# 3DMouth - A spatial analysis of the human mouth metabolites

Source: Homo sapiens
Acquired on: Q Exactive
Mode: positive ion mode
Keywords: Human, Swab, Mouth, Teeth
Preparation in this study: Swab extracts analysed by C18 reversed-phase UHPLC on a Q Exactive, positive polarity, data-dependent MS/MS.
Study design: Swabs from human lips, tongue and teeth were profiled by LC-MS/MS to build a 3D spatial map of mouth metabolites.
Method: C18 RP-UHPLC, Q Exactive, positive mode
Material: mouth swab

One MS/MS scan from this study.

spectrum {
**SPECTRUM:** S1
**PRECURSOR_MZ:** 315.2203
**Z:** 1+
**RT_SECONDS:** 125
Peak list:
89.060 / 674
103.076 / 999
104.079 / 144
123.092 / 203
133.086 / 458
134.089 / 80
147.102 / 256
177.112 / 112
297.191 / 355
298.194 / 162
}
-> C13H32NO7+; most likely C13H28O7 as [M+NH4]+. No structure assigned. What was isolated is the M+1 isotope of that ion.
